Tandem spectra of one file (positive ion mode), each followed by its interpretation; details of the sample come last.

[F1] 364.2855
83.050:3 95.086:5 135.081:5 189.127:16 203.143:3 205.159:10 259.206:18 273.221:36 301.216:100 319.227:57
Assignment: C22H38NO3+; most likely C22H34O3 as [M+NH4]+. No structure assigned. Confidence 0.84. Eluted at 5.5 min.
Assigned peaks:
  95.086: C7H11+
  135.081: C9H11O+
  189.127: C13H17O+ (C9H21NO2 lost)
  205.159: C14H21O+ (C8H17NO2 lost)
  259.206: C18H27O+ (C4H11NO2 lost)
  273.221: C19H29O+ (C3H9NO2 lost)
  301.216: C20H29O2+ (C2H9NO lost)
  319.227: C20H31O3+ (C2H7N lost)

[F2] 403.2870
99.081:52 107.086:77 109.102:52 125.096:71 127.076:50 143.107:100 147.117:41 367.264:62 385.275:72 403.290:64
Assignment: Low-mass fragments fit 147.117 C11H15+, 127.076 C7H11O2+, 125.096 C8H13O+, 109.102 C8H13+, 107.086 C8H11+, 99.081 C6H11O+. Eluted at 5.5 min.

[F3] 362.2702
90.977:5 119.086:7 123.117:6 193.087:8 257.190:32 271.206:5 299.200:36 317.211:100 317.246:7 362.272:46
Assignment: Best ion formula, uncertain: C22H36NO3+. Confidence 0.65. Eluted at 5.7 min.
Assigned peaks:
  119.086: C9H11+
  123.117: C9H15+
  193.087: C11H13O3+ (C11H23N lost)
  257.190: C18H25O+ (C4H11NO2 lost)
  271.206: C19H27O+ (C3H9NO2 lost)
  299.200: C20H27O2+ (C2H9NO lost)
  317.211: C20H29O3+ (C2H7N lost)
  362.272: C22H36NO3+ precursor

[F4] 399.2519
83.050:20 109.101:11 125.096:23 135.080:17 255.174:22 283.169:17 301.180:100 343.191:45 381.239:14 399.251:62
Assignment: Candidate ion formulas, none certain: C25H35O4+ (score 0.88, explains 95%). If C25H35O4+: fragment formulas: 343.191 C21H27O4+, 301.180 C19H25O3+, 283.169 C19H23O2+, 255.174 C18H23O+, 135.080 C9H11O+, 125.096 C8H13O+, 109.101 C8H13+, 83.050 C5H7O+. Neutral losses: C4H8 to 343.191. Eluted at 5.7 min.

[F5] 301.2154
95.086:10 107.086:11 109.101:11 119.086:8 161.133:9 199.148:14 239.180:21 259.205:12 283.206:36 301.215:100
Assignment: Neutral losses: H2O to 283.206, C2H2O to 259.205. Low-mass fragments fit 161.133 C12H17+, 119.086 C9H11+, 109.101 C8H13+, 107.086 C8H11+, 95.086 C7H11+. Eluted at 5.8 min.

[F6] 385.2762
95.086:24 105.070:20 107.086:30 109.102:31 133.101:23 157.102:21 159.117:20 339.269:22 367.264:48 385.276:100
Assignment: Best ion formula, uncertain: C25H37O3+. Confidence 0.74. Eluted at 5.8 min.
Assigned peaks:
  95.086: C7H11+
  105.070: C8H9+
  107.086: C8H11+
  109.102: C8H13+
  133.101: C10H13+
  157.102: C12H13+
  159.117: C12H15+
  339.269: C24H35O+ (CH2O2 lost)
  367.264: C25H35O2+ (H2O lost)
  385.276: C25H37O3+ precursor

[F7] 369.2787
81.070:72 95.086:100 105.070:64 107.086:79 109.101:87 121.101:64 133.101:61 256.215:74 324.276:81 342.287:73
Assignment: Best ion formula, uncertain: C25H37O2+. Confidence 0.84. Eluted at 6.0 min.
Assigned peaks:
  81.070: C6H9+
  95.086: C7H11+
  105.070: C8H9+
  107.086: C8H11+
  109.101: C8H13+
  133.101: C10H13+
Possible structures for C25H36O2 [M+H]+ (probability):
  Variecolin, C=C(C)C1CCC2(C)CCC3(C)CC4C(C)CC(=O)C4C(C=O)=CCC3C12: 0.25
  none of these: 0.75

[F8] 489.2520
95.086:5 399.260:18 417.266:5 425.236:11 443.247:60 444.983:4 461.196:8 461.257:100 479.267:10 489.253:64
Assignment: Neutral losses: CO to 461.257, CH2O2 to 443.247, CH2O2 + H2O to 425.236. Low-mass fragments fit 95.086 C7H11+. Eluted at 6.0 min.

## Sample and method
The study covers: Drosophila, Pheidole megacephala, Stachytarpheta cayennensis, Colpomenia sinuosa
Mass spectrometer: Q Exactive
Sample: extract: methanol-water (7:3); latitude and longitude as deposited: 21.62 N, 158.01 W; method: C18 reverse phase, positive mode, Q Exactive
Project: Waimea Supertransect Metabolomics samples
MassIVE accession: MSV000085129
